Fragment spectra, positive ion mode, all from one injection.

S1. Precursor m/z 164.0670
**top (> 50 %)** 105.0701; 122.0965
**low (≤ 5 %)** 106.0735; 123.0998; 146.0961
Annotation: By mass alone: 105.0701 C8H9+. Eluted at 26.6 min.

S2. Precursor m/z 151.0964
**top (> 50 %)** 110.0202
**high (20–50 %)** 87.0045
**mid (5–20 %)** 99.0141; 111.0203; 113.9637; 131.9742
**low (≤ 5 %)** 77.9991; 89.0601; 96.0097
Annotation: Tentative composition C6H15O4+. Some main peaks are unassigned, so the spectrum may be mixed. Eluted at 26.6 min.

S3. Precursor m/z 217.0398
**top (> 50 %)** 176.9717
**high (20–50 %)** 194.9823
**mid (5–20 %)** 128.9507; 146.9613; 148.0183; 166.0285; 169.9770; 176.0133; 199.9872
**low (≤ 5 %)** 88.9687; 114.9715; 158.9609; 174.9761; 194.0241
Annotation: Likely inorganic or metal-containing ion. Eluted at 26.6 min.

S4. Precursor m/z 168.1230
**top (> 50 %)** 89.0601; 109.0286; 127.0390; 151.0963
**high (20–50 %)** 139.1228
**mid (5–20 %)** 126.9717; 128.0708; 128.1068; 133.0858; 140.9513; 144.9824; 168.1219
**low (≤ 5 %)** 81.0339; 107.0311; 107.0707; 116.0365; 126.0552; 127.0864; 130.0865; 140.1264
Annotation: C6H18NO4+; most likely C6H14O4 as [M+NH4]+. No structure assigned. Some main peaks are unassigned, so the spectrum may be mixed. Eluted at 26.6 min.

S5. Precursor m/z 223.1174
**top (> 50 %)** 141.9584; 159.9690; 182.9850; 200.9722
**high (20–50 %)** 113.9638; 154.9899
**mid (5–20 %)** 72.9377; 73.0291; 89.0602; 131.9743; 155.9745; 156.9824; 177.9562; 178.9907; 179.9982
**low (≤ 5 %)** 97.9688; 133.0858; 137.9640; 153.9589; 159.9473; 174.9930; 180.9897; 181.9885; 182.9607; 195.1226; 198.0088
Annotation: Tentative composition C9H19O6+. Some main peaks are unassigned, so the spectrum may be mixed. Eluted at 26.6 min.

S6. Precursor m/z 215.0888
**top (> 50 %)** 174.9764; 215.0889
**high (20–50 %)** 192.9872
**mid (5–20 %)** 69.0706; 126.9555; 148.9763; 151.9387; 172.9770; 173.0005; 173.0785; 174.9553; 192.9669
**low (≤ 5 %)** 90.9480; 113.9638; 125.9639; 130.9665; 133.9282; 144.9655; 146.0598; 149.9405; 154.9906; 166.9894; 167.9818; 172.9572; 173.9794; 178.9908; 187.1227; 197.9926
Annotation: The ion is C8H16NaO5+. This ion alone may not settle the call. Eluted at 26.7 min.

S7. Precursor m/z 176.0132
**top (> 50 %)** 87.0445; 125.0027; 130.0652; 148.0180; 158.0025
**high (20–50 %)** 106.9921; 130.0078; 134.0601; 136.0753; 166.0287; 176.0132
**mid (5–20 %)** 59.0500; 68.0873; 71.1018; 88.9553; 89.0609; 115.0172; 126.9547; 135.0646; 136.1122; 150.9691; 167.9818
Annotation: Mass differences fit H2O to 158.0025, CO to 148.0180, CH2O2 to 130.0078. By mass alone: 87.0445 C4H7O2+, 59.0500 C3H7O+. Eluted at 26.7 min.

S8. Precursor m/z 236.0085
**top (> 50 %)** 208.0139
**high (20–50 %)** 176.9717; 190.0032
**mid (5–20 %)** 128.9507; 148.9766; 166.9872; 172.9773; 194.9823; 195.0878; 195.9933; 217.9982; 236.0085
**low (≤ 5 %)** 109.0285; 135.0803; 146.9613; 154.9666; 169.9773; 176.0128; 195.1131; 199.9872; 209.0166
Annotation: Likely inorganic or metal-containing ion. A better scan would help confirm this. Eluted at 26.7 min.

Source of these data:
The study covers: Maribacter ulvicola strain DSM 15366, Algoriphagus sp. PR1, Zobellia uliginosa, Labrenzia sp. 011
Medium: marine broth
Extract: SPE with methanol steps (20, 50, 100%)
Data set: SPE extracts of four marine bacteria cultured in marine broth
Keywords: Marine bacteria
Accession: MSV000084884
